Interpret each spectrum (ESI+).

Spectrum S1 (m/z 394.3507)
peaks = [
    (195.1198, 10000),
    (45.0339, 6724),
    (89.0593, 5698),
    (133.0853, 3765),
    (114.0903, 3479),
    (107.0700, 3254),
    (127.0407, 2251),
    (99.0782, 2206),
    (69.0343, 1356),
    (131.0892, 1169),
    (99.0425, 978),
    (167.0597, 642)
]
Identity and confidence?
Best ion formula, uncertain: C21H48NO5+. The call may need more than this one scan.
Peak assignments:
  45.0339 C2H5O+
  69.0343 C4H5O+
  99.0425 C5H7O2+
  107.0700 C4H11O3+

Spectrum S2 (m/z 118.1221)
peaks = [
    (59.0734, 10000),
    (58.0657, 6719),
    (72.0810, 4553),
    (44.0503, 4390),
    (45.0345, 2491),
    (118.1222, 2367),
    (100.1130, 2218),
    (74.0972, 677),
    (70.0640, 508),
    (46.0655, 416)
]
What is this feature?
Likely N,N-Diethylethanolamine, CCN(CC)CCO (C6H15NO, [M+H]+). Class: Organonitrogen compounds.
Peak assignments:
  44.0503 C2H6N+ loss of C4H10O
  45.0345 C2H5O+ loss of C4H11N
  46.0655 C2H8N+ loss of C4H8O
  58.0657 C3H8N+ loss of C3H8O
  70.0640 C4H8N+ loss of C2H8O
  72.0810 C4H10N+ loss of C2H6O
  74.0972 C4H12N+ loss of C2H4O
  100.1130 C6H14N+ loss of H2O
  118.1222 C6H16NO+ precursor
Candidates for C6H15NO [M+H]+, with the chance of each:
  0.80 N,N-Diethylethanolamine, CCN(CC)CCO
  0.20 other

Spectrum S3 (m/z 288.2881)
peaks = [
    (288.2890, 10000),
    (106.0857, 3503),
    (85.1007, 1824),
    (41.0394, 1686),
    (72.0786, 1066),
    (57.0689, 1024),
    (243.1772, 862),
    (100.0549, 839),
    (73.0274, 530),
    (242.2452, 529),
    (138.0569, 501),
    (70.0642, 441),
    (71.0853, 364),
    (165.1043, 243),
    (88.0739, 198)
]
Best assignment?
Ion formula C17H38NO2+; adduct and structure open.
Peak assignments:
  41.0394 C3H5+
  57.0689 C4H9+
  70.0642 C4H8N+
  71.0853 C5H11+
  73.0274 C3H5O2+
  85.1007 C6H13+
  88.0739 C4H10NO+
  106.0857 C4H12NO2+ loss of C13H26
  242.2452 C15H32NO+ loss of C2H6O
  288.2890 C17H38NO2+ precursor
Candidates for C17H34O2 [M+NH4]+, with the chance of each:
  0.30 Methyl hexadecanoate, CCCCCCCCCCCCCCCC(=O)OC
  0.70 other

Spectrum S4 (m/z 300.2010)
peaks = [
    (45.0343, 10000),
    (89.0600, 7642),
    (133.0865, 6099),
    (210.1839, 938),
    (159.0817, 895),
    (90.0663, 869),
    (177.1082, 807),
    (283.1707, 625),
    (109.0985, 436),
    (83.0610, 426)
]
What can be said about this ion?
Likely Hexaethylene glycol, OCCOCCOCCOCCOCCOCCO (C12H26O7, [M+NH4]+).
Peak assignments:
  45.0343 C2H5O+
  89.0600 C4H9O2+ (*CCOCCO)
  133.0865 C6H13O3+ (*CCOCCOCCO)
  159.0817 C11H11O+ loss of CH19NO6
Candidates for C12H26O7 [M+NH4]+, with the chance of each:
  0.90 Hexaethylene glycol, OCCOCCOCCOCCOCCOCCO
  0.10 other

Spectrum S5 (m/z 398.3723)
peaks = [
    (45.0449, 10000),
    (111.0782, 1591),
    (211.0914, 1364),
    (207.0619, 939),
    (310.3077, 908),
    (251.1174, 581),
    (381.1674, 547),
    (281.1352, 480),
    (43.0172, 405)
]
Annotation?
Candidate ion formulas, none certain: C23H48N3O2+ (score 0.25, explains 47%). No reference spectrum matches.

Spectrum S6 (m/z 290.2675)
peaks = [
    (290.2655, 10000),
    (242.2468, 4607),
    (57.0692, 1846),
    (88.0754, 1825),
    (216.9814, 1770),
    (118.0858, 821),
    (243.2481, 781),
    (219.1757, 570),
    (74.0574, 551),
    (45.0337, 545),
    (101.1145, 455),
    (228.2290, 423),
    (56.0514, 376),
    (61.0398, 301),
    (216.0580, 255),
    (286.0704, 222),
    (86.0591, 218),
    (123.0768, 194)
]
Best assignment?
Best ion formula, uncertain: C16H36NO3+. A better scan would help confirm this.
Peak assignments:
  45.0337 C2H5O+
  57.0692 C4H9+
  86.0591 C4H8NO+
  88.0754 C4H10NO+
  118.0858 C5H12NO2+ loss of C11H24O
  242.2468 C15H32NO+ loss of CH4O2
  290.2655 C16H36NO3+ precursor
Candidates, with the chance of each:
  0.08 16-hydroxypalmitic acid, O=C(O)CCCCCCCCCCCCCCCO as [M+NH4]+
  0.05 N,N-bis(2-hydroxyethyl)dodecan-1-amine oxide, CCCCCCCCCCCC[N+]([O-])(CCO)CCO as [M+H]+
  0.03 hydroxyhexadecanoate, CCCCCCCCCCCCCCC(O)C(=O)O as [M+NH4]+
  0.84 other

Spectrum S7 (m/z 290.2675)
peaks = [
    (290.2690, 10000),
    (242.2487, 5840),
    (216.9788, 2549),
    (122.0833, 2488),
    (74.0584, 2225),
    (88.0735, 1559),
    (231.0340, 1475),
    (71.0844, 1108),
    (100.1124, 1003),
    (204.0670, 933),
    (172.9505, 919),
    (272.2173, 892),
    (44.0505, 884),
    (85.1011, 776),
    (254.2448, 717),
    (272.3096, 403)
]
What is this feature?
[M+H]+ of C16H35NO3; a weak lead is N,N-bis(2-hydroxyethyl)dodecan-1-amine oxide, CCCCCCCCCCCC[N+]([O-])(CCO)CCO or something close to it. Class: Organonitrogen compounds. A better scan would help confirm this.
Peak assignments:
  44.0505 C2H6N+
  71.0844 C5H11+
  74.0584 C3H8NO+
  85.1011 C6H13+
  100.1124 C6H14N+ loss of C10H22O3
  242.2487 C15H32NO+ loss of CH4O2
  290.2690 C16H36NO3+ precursor
Candidates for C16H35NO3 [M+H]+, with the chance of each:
  0.50 N,N-bis(2-hydroxyethyl)dodecan-1-amine oxide, CCCCCCCCCCCC[N+]([O-])(CCO)CCO
  0.50 other

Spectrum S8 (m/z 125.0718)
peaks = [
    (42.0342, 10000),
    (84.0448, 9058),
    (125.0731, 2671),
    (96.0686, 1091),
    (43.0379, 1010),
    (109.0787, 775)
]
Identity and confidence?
Best ion formula, uncertain: C6H9N2O+.
Peak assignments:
  42.0342 C2H4N+ loss of C4H5NO
  84.0448 C4H6NO+ loss of C2H3N

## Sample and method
Sample origin: Homo sapiens
Instrument: 6545 Q-TOF LC/MS
Title: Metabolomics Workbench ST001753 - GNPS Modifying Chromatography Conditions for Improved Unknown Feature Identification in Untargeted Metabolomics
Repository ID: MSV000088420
